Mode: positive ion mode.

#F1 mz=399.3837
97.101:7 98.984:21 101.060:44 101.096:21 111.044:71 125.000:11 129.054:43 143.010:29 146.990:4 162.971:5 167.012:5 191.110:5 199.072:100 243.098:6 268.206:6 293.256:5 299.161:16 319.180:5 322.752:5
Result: Fragments with one fitting formula: 129.054 C6H9O3+, 111.044 C6H7O2+, 101.096 C6H13O+, 101.060 C5H9O2+, 97.101 C7H13+. Observed at 42.5 min.

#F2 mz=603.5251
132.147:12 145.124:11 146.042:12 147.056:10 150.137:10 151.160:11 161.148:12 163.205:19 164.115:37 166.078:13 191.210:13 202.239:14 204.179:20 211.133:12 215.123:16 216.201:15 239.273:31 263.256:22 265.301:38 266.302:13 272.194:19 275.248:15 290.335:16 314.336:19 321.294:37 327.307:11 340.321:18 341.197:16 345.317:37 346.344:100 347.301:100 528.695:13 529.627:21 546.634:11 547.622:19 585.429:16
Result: Best ion formula, uncertain: C39H69O4+. The selected precursor is its M+2 isotope peak. Observed at 42.6 min.

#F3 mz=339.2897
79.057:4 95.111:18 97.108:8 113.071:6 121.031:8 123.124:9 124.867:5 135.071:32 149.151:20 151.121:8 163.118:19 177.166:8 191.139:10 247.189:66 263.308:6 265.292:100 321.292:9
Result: Composition C21H39O3+; not identified further. A better scan would help confirm this. Some main peaks are unassigned, so the spectrum may be mixed. Observed at 42.8 min.

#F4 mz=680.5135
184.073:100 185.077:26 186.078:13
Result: Best ion formula, uncertain: C36H73NO8P+. The selected precursor is its M+2 isotope peak. Observed at 42.8 min.

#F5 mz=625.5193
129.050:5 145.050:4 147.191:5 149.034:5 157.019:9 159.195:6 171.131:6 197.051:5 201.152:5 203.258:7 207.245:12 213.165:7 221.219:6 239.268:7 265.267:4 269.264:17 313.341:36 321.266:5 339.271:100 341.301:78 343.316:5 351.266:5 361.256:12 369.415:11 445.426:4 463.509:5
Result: Composition C41H69O4+; not identified further. A better scan would help confirm this. Some main peaks are unassigned, so the spectrum may be mixed. Observed at 43.2 min.

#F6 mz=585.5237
91.054:52[C7H7+] 93.070:25[C7H9+] 95.086:58[C7H11+] 97.101:14[C7H13+] 99.116:20[C7H15+] 105.070:41[C8H9+] 107.086:40[C8H11+] 109.101:26[C8H13+] 117.070:24[C9H9+] 119.086:54[C9H11+] 121.101:32[C9H13+] 123.116:13[C9H15+] 131.085:26[C10H11+] 133.101:44[C10H13+] 135.079:13[C9H11O+] 135.117:29[C10H15+] 145.101:30[C11H13+] 147.116:18[C11H15+] 149.097:11[C10H13O+] 157.102:16[C12H13+] 159.117:14[C12H15+] 161.096:10[C11H13O+] 171.116:22[C13H15+] 185.133:11[C14H17+] 189.161:10 199.952:10 203.179:47[C15H23+] 227.199:26 255.232:100[C16H31O2+] 256.235:20 269.226:30[C20H29+] 283.263:17[C18H35O2+] 284.264:12 287.237:45[C20H31O+] 353.309:14 492.479:23
Result: Ion C39H69O3+, likely [M+H]+ of C39H68O3; structure open. Observed at 43.3 min.
Ranked candidates for C39H68O3 [M+H]+: nonadecanoyl (5Z,8Z,11Z,14Z)-icosa-5,8,11,14-tetraenoate, CCCCCC=CCC=CCC=CCC=CCCCC(=O)OC(=O)CCCCCCCCCCCCCCCCCC (0.23); CCCCCC=CCC=CCC=CCC=CCCCC(=O)OCC(=O)CCCCCCCCCCCCCCCCC (in silico) (0.03); other (0.74)

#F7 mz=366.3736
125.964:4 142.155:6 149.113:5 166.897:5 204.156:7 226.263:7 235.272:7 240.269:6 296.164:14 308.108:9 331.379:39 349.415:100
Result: Composition C24H48NO+; not identified further. A better scan would help confirm this. Some main peaks are unassigned, so the spectrum may be mixed. Observed at 43.4 min.

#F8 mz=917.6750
184.073:6[C5H15NO4P+] 283.019:24 286.990:100 647.252:5
Result: A weak lead: PE 48:8, C53H90NO8P, [M+NH4]+. Observed at 43.5 min.

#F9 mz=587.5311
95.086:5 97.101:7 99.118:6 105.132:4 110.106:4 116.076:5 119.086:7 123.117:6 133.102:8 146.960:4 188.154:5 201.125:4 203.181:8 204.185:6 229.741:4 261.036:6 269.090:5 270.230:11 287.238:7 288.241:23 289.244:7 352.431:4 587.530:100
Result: Best ion formula, uncertain: C39H69O3+. The selected precursor is its M+2 isotope peak. Observed at 43.5 min.

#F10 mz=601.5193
91.054:14[C7H7+] 93.070:35[C7H9+] 95.086:100[C7H11+] 97.065:8[C6H9O+] 97.101:28[C7H13+] 105.070:9[C8H9+] 107.086:32[C8H11+] 109.101:73[C8H13+] 111.080:4[C7H11O+] 111.117:14[C8H15+] 119.086:14[C9H11+] 121.101:57[C9H13+] 123.117:37[C9H15+] 131.086:8[C10H11+] 133.101:15[C10H13+] 135.117:38[C10H15+] 137.133:12[C10H17+] 147.117:11[C11H15+] 149.132:23[C11H17+] 151.149:8[C11H19+] 159.117:4[C12H15+] 161.132:10[C12H17+] 163.148:11[C12H19+] 173.133:5[C13H17+] 175.148:9[C13H19+] 177.164:5[C13H21+] 189.163:5[C14H21+] 239.236:9[C16H31O+] 245.226:7[C18H29+] 247.243:5[C18H31+] 263.237:8[C18H31O+] 265.253:10[C18H33O+] 289.251:5 313.273:32[C19H37O3+] 339.289:24[C21H39O3+] 601.519:83[C39H69O4+ (precursor)]
Result: Ion C39H69O4+, likely [M+H-H2O]+ of C39H70O5; structure open. Observed at 43.8 min.

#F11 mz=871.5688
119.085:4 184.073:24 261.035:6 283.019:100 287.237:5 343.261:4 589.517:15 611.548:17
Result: Best ion formula, uncertain: C47H84O12P+. A better scan would help confirm this. Observed at 44.0 min.

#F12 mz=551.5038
95.086:41[C7H11+] 97.101:15[C7H13+] 109.101:30[C8H13+] 111.117:5[C8H15+] 123.117:19[C9H15+] 125.133:4[C9H17+] 137.133:9[C10H17+] 151.148:4[C11H19+] 165.164:2[C12H21+] 221.226:5[C16H29+] 239.237:26[C16H31O+] 439.203:4 551.503:100[C35H67O4+ (precursor)]
Result: Composition C35H67O4+; not identified further. Class: Glycerolipids. Observed at 44.1 min.

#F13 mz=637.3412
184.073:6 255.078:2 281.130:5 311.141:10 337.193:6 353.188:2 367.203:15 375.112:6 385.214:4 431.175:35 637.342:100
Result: Candidate ion formulas, none certain: C34H55O7P2+ (score 0.48, explains 98%). Observed at 44.3 min.

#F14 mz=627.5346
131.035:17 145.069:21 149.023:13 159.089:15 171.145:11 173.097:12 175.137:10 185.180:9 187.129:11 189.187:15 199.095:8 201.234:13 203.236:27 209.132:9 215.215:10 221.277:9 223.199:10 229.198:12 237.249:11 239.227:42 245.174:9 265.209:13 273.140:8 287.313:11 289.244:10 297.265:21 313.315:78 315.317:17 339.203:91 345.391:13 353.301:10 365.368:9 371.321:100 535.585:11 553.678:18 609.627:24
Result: Composition C41H71O4+; not identified further. A better scan would help confirm this. Some main peaks are unassigned, so the spectrum may be mixed. Observed at 45.0 min.

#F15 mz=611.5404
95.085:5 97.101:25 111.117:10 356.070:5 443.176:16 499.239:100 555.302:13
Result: Fragments with one fitting formula: 111.117 C8H15+, 97.101 C7H13+, 95.085 C7H11+. Observed at 45.1 min.

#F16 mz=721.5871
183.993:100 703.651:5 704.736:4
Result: Best ion formula, uncertain: C39H82N2O7P+. A better scan would help confirm this. Observed at 45.5 min.

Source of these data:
Species: Homo sapiens
Instrument: LTQ Orbitrap Velos
Sample: treatment: mock infection; extract: MPLEx chloroform/methanol, organic phase (lipids); material: cultured lung cells, lipid extract; method: lipidomics LC-MS/MS, positive mode, C18 column, LTQ Orbitrap Velos; strain: Calu-3; time: 7 h
Study: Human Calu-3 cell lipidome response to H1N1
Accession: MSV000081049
